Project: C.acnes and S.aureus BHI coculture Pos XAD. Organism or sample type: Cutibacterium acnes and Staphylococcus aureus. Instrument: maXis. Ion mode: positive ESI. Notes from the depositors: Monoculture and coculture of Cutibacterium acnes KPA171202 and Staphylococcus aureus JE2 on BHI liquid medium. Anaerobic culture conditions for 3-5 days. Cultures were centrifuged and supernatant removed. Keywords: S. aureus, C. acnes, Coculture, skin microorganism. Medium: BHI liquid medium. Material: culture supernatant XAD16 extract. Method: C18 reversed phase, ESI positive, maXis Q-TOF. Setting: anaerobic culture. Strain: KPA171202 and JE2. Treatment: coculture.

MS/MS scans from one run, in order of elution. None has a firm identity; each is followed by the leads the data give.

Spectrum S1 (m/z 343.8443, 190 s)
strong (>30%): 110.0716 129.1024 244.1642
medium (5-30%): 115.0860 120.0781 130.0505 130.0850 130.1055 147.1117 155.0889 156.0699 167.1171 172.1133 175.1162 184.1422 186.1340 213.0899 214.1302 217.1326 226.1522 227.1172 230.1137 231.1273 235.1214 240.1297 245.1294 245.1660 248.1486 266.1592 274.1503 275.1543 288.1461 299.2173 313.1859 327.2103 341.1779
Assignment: Low-mass fragments fit 129.1024 C6H13N2O+, 115.0860 C5H11N2O+.

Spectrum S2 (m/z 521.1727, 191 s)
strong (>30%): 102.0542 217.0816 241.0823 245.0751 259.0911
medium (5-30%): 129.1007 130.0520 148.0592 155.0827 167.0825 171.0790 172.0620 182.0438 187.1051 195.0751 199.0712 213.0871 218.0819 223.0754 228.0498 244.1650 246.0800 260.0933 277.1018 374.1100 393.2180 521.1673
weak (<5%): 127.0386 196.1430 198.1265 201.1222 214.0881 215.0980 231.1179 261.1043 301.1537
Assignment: C19H29N4O13+; most likely C19H28N4O13 as [M+H]+. No structure assigned. Estimated probability 0.83.
Structure candidates for C19H28N4O13 [M+H]+, most likely first: NC(CC(=O)O)C(=O)NC(CCC(=O)O)C(=O)NC(CCC(=O)O)C(=O)NC(CCC(=O)O)C(=O)O (in silico), p=9%; NC(CC(=O)O)C(=O)NC(CCC(=O)O)C(=O)NC(CCC(=O)NC(CCC(=O)O)C(=O)O)C(=O)O (in silico), p=3%; other, p=88%

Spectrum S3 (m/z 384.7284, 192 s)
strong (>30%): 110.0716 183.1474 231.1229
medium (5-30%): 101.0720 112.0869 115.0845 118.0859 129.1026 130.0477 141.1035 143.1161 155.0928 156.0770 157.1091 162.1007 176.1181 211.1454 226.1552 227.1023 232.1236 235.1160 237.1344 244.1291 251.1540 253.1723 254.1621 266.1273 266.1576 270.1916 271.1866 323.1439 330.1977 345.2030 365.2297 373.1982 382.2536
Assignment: Low-mass fragments fit 129.1026 C6H13N2O+, 118.0859 C5H12NO2+.

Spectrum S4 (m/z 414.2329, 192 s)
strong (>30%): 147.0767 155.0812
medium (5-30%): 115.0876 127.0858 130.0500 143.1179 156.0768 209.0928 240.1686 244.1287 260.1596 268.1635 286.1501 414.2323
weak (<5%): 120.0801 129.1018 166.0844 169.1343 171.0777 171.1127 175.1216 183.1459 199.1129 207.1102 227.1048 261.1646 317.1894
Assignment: Tentatively CC(C)CC(NC(=O)CNC(=O)C1CCCN1)C(=O)NC(CCC(N)=O)C(=O)O or a related isomer (C18H31N5O6, [M+H]+). Likely class: Polypeptides. Estimated probability 0.50.
Structure candidates for C18H31N5O6 [M+H]+, most likely first: CC(C)CC(NC(=O)CNC(=O)C1CCCN1)C(=O)NC(CCC(N)=O)C(=O)O, p=19%; CCC(C)C(NC(=O)CNC(=O)C1CCCN1)C(=O)NC(CCC(N)=O)C(=O)O (in silico), p=5%; other, p=76%

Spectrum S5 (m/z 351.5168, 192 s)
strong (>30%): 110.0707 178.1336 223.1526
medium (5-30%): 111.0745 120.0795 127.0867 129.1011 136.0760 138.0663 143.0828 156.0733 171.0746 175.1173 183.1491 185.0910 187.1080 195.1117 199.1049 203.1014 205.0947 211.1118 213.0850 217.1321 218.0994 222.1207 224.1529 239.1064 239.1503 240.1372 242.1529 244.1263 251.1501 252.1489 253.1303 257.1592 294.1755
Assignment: Low-mass fragments fit 136.0760 C8H10NO+, 127.0867 C6H11N2O+, 120.0795 C8H10N+, 110.0707 C5H8N3+.

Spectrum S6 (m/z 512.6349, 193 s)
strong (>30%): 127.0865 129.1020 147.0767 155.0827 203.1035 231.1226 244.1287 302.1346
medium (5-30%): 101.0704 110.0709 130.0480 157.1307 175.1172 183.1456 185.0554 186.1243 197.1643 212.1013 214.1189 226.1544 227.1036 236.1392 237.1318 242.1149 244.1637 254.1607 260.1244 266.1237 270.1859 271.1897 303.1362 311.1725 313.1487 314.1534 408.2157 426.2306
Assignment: Low-mass fragments fit 129.1020 C6H13N2O+, 127.0865 C6H11N2O+, 110.0709 C5H8N3+, 101.0704 C4H9N2O+.

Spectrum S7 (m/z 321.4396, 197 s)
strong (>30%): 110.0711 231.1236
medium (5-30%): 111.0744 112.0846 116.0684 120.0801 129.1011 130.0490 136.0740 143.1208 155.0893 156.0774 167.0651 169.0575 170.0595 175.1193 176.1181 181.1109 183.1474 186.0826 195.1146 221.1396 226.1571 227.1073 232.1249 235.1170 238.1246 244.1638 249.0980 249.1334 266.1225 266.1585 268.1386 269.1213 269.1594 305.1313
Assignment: Low-mass fragments fit 120.0801 C8H10N+.

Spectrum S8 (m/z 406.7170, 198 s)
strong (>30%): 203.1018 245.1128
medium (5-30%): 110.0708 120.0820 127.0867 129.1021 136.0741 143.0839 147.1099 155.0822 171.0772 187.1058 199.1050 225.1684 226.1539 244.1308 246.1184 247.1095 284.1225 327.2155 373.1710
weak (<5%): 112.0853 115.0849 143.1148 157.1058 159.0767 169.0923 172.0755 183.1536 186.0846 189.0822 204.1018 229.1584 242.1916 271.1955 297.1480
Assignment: Low-mass fragments fit 129.1021 C6H13N2O+, 127.0867 C6H11N2O+, 110.0708 C5H8N3+.

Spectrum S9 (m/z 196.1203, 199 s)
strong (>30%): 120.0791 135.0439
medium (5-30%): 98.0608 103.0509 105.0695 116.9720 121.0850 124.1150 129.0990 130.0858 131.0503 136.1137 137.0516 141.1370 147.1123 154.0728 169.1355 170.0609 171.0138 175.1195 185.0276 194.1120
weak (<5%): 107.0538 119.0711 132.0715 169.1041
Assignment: Precursor loses C3H6 to 154.0728. Low-mass fragments fit 130.0858 C6H12NO2+.

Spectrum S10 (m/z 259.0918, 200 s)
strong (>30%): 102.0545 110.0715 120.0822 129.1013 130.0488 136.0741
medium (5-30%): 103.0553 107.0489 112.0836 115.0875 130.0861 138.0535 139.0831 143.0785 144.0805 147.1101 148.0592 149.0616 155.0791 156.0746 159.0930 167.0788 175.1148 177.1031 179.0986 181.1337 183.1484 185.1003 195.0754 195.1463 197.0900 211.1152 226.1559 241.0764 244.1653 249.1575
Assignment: The ion is C10H15N2O6+.

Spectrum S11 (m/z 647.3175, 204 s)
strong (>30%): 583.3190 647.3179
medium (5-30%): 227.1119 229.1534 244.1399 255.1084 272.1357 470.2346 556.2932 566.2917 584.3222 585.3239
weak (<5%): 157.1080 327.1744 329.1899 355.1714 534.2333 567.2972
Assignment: Best ion formula, uncertain: C26H47N8O9S+. Estimated probability 0.87.

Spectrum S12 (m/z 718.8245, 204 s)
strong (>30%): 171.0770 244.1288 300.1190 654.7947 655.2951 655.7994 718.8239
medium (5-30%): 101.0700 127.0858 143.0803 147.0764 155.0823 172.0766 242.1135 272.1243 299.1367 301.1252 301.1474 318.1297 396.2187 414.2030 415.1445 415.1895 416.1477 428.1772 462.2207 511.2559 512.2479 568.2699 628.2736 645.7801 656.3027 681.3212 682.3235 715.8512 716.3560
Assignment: Low-mass fragments fit 143.0803 C6H11N2O2+, 101.0700 C4H9N2O+.

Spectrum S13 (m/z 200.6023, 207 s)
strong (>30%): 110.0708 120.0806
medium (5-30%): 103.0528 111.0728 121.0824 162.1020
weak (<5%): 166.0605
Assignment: No annotation.

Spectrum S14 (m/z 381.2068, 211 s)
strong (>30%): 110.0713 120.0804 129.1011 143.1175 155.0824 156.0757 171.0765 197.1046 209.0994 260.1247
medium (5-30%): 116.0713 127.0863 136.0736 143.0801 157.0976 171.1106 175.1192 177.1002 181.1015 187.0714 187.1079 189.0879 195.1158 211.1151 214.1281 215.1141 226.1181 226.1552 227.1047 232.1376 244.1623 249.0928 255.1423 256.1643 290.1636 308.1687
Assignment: Low-mass fragments fit 156.0757 C6H10N3O2+, 143.1175 C7H15N2O+, 143.0801 C6H11N2O2+, 127.0863 C6H11N2O+, 120.0804 C8H10N+.

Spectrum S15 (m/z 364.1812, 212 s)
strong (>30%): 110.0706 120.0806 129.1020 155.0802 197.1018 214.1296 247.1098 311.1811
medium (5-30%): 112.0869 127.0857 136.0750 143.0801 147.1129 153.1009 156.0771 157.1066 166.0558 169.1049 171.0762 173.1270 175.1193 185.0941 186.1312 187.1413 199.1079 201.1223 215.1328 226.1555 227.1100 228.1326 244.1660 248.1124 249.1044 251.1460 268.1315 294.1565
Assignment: Low-mass fragments fit 129.1020 C6H13N2O+, 120.0806 C8H10N+, 110.0706 C5H8N3+.

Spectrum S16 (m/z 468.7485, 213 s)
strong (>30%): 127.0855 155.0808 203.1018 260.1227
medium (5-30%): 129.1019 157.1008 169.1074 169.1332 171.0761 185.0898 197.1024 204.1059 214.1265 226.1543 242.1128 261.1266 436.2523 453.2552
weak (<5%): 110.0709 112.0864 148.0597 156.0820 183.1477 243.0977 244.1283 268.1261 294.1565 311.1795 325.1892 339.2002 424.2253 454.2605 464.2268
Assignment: Low-mass fragments fit 169.1332 C9H17N2O+, 169.1074 C7H13N4O+, 157.1008 C12H13+, 129.1019 C6H13N2O+.
